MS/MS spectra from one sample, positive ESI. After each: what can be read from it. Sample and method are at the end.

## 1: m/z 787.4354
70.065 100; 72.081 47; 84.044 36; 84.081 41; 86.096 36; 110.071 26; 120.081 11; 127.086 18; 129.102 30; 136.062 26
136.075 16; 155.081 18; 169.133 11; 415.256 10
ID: C38H59N8O10+; most likely C38H58N8O10 as [M+H]+. No structure assigned. This scan alone may not settle the call. Retention 268 s.
Peak formulas, by exact mass: 169.133: C9H17N2O+; 155.081: C7H11N2O2+; 136.075: C8H10NO+; 136.062: C5H6N5+; 129.102: C6H13N2O+; 127.086: C6H11N2O+; 120.081: C8H10N+; 110.071: C5H8N3+; 86.096: C5H12N+; 84.081: C5H10N+; 84.044: C4H6NO+; 72.081: C4H10N+; 70.065: C4H8N+

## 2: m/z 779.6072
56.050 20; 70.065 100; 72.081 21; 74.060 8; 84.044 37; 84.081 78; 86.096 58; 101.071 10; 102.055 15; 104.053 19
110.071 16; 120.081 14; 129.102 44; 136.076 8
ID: Low-mass fragments fit 136.076 C8H10NO+, 129.102 C6H13N2O+, 120.081 C8H10N+, 110.071 C5H8N3+, 102.055 C4H8NO2+, 101.071 C4H9N2O+, 86.096 C5H12N+, 84.081 C5H10N+, 84.044 C4H6NO+, 74.060 C3H8NO+, 72.081 C4H10N+, 70.065 C4H8N+, 56.050 C3H6N+. No formula scored well. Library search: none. Retention 264 s.

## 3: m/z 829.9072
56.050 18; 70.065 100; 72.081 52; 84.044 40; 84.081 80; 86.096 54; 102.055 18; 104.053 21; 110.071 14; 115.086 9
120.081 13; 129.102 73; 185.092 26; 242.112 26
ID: Low-mass fragments fit 129.102 C6H13N2O+, 120.081 C8H10N+, 115.086 C5H11N2O+, 110.071 C5H8N3+, 102.055 C4H8NO2+, 86.096 C5H12N+, 84.081 C5H10N+, 84.044 C4H6NO+, 72.081 C4H10N+, 70.065 C4H8N+, 56.050 C3H6N+. No formula scored well. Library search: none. Retention 269 s.

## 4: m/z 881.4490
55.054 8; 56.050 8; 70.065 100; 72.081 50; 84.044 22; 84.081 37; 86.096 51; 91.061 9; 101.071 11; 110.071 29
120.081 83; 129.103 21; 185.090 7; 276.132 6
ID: Low-mass fragments fit 129.103 C6H13N2O+, 120.081 C8H10N+, 110.071 C5H8N3+, 101.071 C4H9N2O+, 86.096 C5H12N+, 84.081 C5H10N+, 84.044 C4H6NO+, 72.081 C4H10N+, 70.065 C4H8N+, 56.050 C3H6N+, 55.054 C4H7+. No formula scored well. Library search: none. Retention 281 s.

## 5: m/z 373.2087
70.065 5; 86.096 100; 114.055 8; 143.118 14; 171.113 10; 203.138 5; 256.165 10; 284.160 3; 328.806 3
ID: Low-mass fragments fit 171.113 C8H15N2O2+, 143.118 C7H15N2O+, 114.055 C5H8NO2+, 86.096 C5H12N+. No formula scored well. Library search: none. Retention 246 s.

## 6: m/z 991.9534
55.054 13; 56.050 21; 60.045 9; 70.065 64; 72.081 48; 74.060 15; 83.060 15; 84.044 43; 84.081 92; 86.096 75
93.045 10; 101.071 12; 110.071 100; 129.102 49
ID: Low-mass fragments fit 129.102 C6H13N2O+, 110.071 C5H8N3+, 101.071 C4H9N2O+, 93.045 C5H5N2+, 86.096 C5H12N+, 84.081 C5H10N+, 84.044 C4H6NO+, 83.060 C4H7N2+, 74.060 C3H8NO+, 72.081 C4H10N+, 70.065 C4H8N+, 60.045 C2H6NO+, 56.050 C3H6N+, 55.054 C4H7+. No formula scored well. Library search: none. Retention 249 s.

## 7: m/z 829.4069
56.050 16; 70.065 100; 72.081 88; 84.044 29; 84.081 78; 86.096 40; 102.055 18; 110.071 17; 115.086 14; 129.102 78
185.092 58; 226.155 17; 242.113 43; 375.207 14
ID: Low-mass fragments fit 129.102 C6H13N2O+, 115.086 C5H11N2O+, 110.071 C5H8N3+, 102.055 C4H8NO2+, 86.096 C5H12N+, 84.081 C5H10N+, 84.044 C4H6NO+, 72.081 C4H10N+, 70.065 C4H8N+, 56.050 C3H6N+. No formula scored well. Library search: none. Retention 269 s.

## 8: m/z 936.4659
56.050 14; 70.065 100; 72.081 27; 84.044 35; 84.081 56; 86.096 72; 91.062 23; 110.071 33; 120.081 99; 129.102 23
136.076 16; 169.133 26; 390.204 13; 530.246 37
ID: Low-mass fragments fit 169.133 C9H17N2O+, 136.076 C8H10NO+, 129.102 C6H13N2O+, 120.081 C8H10N+, 110.071 C5H8N3+, 86.096 C5H12N+, 84.081 C5H10N+, 84.044 C4H6NO+, 72.081 C4H10N+, 70.065 C4H8N+, 56.050 C3H6N+. No formula scored well. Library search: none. Retention 285 s.

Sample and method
Species: Mus musculus
MS platform: Q Exactive
Material: liver
Extract: 70% methanol
Genotype: Baat knockout
Project: BAAT knockout mouse metabolome
Keywords: Mouse, bile acid, BAAT
